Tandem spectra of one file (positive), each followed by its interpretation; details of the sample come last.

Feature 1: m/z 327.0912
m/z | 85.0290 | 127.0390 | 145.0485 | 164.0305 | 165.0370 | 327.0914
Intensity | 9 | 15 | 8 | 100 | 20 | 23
ion | C4H5O2+ | C6H7O3+ | C5H6N4Na+ | C3H6N3O5+ | - | C10H16N4NaO7+ (precursor)
Annotation: [M+Na]+ of C10H16N4O7; probably Vicine, Nc1nc(N)c(OC2OC(CO)C(O)C(O)C2O)c(=O)[nH]1 or a near isomer. (p = 0.76). RT 0.3 min.
Ranked candidates for C10H16N4O7 [M+Na]+: Vicine, Nc1nc(N)c(OC2OC(CO)C(O)C(O)C2O)c(=O)[nH]1, p=0.76 | something else, p=0.24

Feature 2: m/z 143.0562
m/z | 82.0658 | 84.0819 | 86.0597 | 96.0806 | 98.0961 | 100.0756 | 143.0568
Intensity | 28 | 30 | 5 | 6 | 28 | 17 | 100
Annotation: Fragments with one fitting formula: 86.0597 C4H8NO+. RT 0.3 min.

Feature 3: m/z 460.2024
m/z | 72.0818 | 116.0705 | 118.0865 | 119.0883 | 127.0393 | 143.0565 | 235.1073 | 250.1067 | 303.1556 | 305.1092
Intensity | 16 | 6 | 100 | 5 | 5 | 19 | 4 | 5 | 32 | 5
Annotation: Fragments with one fitting formula: 127.0393 C6H7O3+, 118.0865 C5H12NO2+, 116.0705 C5H10NO2+. RT 0.3 min.

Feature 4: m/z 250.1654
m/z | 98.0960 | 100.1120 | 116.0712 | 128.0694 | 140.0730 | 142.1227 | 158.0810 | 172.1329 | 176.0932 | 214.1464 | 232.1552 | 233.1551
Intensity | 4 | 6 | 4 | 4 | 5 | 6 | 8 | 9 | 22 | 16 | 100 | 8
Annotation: Mass differences fit H2O to 232.1552. Formula candidates: C11H24NO5+ (score 0.81, explains 48%). Top candidate: [M+H]+ of C11H23NO5. Assuming C11H24NO5+: peaks explained: 232.1552 C11H22NO4+, 172.1329 C9H18NO2+, 142.1227 C8H16NO+, 116.0712 C5H10NO2+, 100.1120 C6H14N+, 98.0960 C6H12N+. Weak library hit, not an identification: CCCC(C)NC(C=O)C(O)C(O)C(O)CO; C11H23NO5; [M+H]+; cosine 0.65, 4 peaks. RT 0.5 min.

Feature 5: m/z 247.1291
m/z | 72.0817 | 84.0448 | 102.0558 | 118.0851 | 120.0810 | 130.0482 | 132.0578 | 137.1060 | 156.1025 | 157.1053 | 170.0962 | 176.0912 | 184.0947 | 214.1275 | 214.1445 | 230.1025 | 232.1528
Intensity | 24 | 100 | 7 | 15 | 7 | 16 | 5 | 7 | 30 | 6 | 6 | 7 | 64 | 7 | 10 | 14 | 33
ion | C4H10N+ | C4H6NO+ | C4H8NO2+ | - | C8H10N+ | - | - | - | C8H14NO2+ (loss of C2H5NO3) | - | - | C7H14NO4+ (loss of C3H5NO) | - | - | - | C10H16NO5+ (loss of NH3) | -
Annotation: Best ion formula, uncertain: C10H19N2O5+. The call may need more than this one scan. (p = 0.55). RT 0.5 min.

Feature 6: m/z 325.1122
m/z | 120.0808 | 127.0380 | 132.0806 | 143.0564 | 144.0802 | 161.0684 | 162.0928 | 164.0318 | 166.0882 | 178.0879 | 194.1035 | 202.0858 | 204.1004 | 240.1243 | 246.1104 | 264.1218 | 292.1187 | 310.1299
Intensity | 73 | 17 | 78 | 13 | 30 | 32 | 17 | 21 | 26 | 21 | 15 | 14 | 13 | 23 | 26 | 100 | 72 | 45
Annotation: Fragments with one fitting formula: 144.0802 C10H10N+, 132.0806 C9H10N+, 120.0808 C8H10N+. RT 0.5 min.

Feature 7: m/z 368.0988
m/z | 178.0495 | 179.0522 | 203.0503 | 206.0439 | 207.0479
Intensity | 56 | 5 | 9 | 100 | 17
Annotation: Ion C16H18NO9+, likely [M+H]+ of C16H17NO9; structure open. RT 0.7 min.

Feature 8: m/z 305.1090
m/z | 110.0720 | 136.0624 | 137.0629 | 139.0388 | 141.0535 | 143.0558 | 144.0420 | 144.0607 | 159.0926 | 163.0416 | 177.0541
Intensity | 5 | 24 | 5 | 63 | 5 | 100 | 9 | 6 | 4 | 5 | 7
ion | C5H8N3+ | C7H8N2O+• | - | C7H7O3+ | - | C4H7N4O2+ | - | - | - | - | -
Annotation: [M+H]+ of C10H16N4O7; a weak lead is Vicine, Nc1nc(N)c(OC2OC(CO)C(O)C(O)C2O)c(=O)[nH]1 or something close to it. (p = 0.68). RT 0.8 min.
Ranked candidates for C10H16N4O7 [M+H]+: Vicine, Nc1nc(N)c(OC2OC(CO)C(O)C(O)C2O)c(=O)[nH]1, p=0.68 | something else, p=0.32

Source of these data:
Source given for the study: food metagenome
Instrument: maXis
Preparation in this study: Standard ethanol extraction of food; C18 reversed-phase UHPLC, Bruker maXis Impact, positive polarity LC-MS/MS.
This injection: method: C18 RP-UHPLC, positive polarity, maXis Impact; food item: fava bean from veggie dish; extract: ethanol; material: food
Data set: GFOP - Food - Plate9 complex
